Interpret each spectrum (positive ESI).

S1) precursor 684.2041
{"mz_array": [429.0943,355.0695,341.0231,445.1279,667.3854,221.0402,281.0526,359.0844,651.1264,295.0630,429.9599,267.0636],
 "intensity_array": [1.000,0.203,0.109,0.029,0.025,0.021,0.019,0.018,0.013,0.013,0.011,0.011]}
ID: Likely siloxane background ion. A better scan would help confirm this. tR 21.7 min.

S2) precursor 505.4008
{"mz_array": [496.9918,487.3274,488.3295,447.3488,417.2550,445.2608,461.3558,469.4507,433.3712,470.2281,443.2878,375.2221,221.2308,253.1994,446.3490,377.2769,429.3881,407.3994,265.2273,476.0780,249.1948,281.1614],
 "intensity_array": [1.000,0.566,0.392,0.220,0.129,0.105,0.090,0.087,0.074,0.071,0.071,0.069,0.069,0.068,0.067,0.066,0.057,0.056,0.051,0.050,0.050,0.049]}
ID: Ion formula probably C30H53N2O4+. A better scan would help confirm this. tR 21.3 min.

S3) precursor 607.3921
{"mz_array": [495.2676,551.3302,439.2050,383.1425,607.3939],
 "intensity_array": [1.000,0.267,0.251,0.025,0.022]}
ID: Likely formula C38H55O4P ([M+H]+, ion C38H56O4P+). Likely class: Organic phosphoric acids and derivatives. tR 20.9 min.
Peaks: m/z 607.3939 C38H56O4P+ precursor | m/z 551.3302 C34H48O4P+ loss of C4H8 | m/z 495.2676 C30H40O4P+ loss of C8H16 | m/z 439.2050 C26H32O4P+ loss of C12H24
Ranked candidates for C38H55O4P [M+H]+: CC(C)(C)c1ccc(OP(=O)(Oc2ccc(C(C)(C)C)cc2C(C)(C)C)Oc2ccc(C(C)(C)C)cc2C(C)(C)C)cc1 (in silico) 16% | (2-tert-butylphenyl) bis(2,4-ditert-butylphenyl) phosphate, CC(C)(C)c1ccc(OP(=O)(Oc2ccccc2C(C)(C)C)Oc2ccc(C(C)(C)C)cc2C(C)(C)C)c(C(C)(C)C)c1 4% | something else 80%

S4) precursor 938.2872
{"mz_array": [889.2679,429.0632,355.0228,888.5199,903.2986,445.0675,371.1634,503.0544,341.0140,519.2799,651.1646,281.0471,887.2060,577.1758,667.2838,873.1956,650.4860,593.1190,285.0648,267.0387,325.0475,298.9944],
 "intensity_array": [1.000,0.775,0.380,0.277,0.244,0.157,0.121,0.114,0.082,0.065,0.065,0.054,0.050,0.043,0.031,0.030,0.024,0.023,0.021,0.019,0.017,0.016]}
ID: Likely siloxane background ion. A better scan would help confirm this. tR 20.2 min.

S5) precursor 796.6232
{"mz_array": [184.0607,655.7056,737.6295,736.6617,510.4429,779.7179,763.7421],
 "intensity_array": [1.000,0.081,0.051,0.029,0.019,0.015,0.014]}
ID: Ion formula probably C46H87NO7P+. Likely class: Glycerophospholipids. tR 21.6 min.
Peaks: m/z 184.0607 C8H10NO4+

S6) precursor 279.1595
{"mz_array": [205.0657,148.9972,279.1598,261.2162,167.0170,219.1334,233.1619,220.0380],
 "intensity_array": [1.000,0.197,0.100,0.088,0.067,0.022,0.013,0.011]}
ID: The ion is C16H23O4+. A better scan would help confirm this. Some main peaks are unassigned, so the spectrum may be mixed. tR 20.8 min.

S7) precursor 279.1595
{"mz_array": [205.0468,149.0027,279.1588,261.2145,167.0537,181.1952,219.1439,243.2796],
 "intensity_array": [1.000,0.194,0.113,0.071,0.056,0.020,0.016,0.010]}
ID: The ion is C16H23O4+. A better scan would help confirm this. Some main peaks are unassigned, so the spectrum may be mixed. tR 21.3 min.

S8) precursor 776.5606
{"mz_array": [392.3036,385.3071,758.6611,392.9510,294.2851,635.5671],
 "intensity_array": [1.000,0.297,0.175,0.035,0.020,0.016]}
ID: Ion formula probably C45H79NO7P+. A better scan would help confirm this. tR 21.3 min.

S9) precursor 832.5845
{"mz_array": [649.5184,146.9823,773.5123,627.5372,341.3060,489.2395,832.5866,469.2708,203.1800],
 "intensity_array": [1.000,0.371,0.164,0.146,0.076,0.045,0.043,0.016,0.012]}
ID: A weak lead: PC 38:4, C46H84NO8P, [M+Na]+. tR 20.4 min.
Peaks: m/z 832.5866 C46H84NNaO8P+ precursor | m/z 773.5123 C43H75NaO8P+ loss of C3H9N | m/z 627.5372 C41H71O4+ | m/z 489.2395 C25H39NaO6P+ | m/z 341.3060 C21H41O3+ | m/z 146.9823 C2H5NaO4P+

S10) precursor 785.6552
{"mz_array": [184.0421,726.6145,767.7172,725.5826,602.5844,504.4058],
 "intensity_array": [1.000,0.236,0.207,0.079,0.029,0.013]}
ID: Ion formula probably C45H90N2O6P+. A better scan would help confirm this. tR 21.9 min.

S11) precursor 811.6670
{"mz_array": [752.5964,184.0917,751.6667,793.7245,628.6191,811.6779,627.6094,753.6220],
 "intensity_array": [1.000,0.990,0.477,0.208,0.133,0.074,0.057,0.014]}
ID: Ion formula probably C47H92N2O6P+. A better scan would help confirm this. tR 22.0 min.

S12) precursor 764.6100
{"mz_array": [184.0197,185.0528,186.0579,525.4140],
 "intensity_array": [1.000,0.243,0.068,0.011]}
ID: Ion formula probably C42H85NO8P+. What was isolated is the M+2 isotope of that ion. tR 21.7 min.

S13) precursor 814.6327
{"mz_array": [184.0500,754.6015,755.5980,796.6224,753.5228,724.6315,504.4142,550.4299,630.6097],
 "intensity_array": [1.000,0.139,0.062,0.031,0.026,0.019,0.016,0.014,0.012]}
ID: Ion formula probably C46H89NO8P+. A better scan would help confirm this. tR 21.9 min.
Peaks: m/z 755.5980 C44H84O7P+ loss of C2H5NO

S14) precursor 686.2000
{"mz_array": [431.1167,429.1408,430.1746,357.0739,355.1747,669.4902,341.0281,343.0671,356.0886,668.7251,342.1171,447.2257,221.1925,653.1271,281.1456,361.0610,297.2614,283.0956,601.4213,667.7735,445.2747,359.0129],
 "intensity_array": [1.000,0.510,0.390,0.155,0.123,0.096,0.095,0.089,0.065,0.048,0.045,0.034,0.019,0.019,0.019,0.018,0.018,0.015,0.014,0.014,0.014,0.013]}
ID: Likely siloxane background ion. A better scan would help confirm this. tR 21.7 min.

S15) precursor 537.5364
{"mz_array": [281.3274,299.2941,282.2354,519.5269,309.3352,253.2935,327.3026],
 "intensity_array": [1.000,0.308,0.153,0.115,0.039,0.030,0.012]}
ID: Ion formula probably C34H69N2O2+. A better scan would help confirm this. Some main peaks are unassigned, so the spectrum may be mixed. tR 21.2 min.

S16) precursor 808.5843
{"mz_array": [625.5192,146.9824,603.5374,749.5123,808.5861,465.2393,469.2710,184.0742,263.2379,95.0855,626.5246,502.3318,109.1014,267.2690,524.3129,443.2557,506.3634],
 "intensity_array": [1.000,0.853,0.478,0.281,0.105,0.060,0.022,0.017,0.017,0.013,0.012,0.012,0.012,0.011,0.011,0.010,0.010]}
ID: Ion formula probably C44H84NNaO8P+. Likely class: Glycerophospholipids. tR 20.7 min.
Peaks: m/z 808.5861 C44H84NNaO8P+ precursor | m/z 749.5123 C41H75NaO8P+ loss of C3H9N | m/z 603.5374 C39H71O4+ | m/z 465.2393 C23H39NaO6P+ | m/z 146.9824 C2H5NaO4P+

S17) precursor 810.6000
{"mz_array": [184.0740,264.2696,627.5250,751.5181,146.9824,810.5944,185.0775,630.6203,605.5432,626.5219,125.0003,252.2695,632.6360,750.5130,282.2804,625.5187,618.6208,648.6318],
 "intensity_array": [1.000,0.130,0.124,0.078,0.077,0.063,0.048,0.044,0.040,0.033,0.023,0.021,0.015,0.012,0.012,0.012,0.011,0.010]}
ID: Likely formula C46H84NO8P ([M+H]+, ion C46H85NO8P+). Likely class: Glycerophospholipids. tR 20.7 min.
Peaks: m/z 810.5944 C46H85NO8P+ precursor | m/z 630.6203 C42H80NO2+ loss of C4H5O6P | m/z 627.5250 C40H69NO4+• | m/z 264.2696 C18H34N+ | m/z 184.0740 C5H15NO4P+

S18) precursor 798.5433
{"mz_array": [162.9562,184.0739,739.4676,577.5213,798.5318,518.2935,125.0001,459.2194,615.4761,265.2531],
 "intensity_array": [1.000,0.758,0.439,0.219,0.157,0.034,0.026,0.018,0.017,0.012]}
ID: Likely formula C42H82NO8P ([M+K]+, ion C42H82KNO8P+). Likely class: Glycerophospholipids. tR 20.3 min.
Peaks: m/z 739.4676 C39H73KO8P+ loss of C3H9N | m/z 577.5213 C37H69O4+ | m/z 162.9562 C2H5KO4P+

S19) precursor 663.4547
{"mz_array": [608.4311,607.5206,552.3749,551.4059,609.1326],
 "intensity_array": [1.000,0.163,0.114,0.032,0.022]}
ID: The ion is C42H64O4P+. A better scan would help confirm this. tR 21.1 min.

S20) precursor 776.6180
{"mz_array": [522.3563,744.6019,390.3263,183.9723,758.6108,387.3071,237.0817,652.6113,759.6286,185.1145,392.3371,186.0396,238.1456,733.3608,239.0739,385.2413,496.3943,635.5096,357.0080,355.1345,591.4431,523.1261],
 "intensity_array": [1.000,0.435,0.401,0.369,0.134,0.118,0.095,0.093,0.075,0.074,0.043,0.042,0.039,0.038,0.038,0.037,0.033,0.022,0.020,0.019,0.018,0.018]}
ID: Ion formula probably C43H87NO8P+. tR 20.8 min.
Peaks: m/z 758.6108 C43H85NO7P+ loss of H2O | m/z 522.3563 C26H53NO7P+ | m/z 392.3371 C21H46NO5+ | m/z 387.3071 C29H39+ | m/z 186.0396 C7H8NO5+

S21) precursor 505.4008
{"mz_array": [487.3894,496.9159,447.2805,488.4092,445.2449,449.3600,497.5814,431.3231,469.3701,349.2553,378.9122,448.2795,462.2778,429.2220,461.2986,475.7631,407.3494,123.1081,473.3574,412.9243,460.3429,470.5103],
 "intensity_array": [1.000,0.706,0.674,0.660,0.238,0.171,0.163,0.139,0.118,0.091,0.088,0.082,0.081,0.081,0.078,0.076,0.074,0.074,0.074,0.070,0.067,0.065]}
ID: Ion formula probably C30H53N2O4+. tR 20.7 min.

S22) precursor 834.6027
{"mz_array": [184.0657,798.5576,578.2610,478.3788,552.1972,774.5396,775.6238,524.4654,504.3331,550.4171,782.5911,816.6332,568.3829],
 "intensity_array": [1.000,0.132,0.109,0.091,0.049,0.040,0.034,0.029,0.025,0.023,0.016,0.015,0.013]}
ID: Ion formula probably C48H85NO8P+. A better scan would help confirm this. tR 20.2 min.
Peaks: m/z 798.5576 C48H79O7P+•

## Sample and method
Organism or sample type: Homo sapiens
MS platform: LTQ Velos ETD
Material: cerebrospinal fluid
Clinical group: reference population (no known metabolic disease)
Method: lipidomics LC-MS/MS positive mode
Study: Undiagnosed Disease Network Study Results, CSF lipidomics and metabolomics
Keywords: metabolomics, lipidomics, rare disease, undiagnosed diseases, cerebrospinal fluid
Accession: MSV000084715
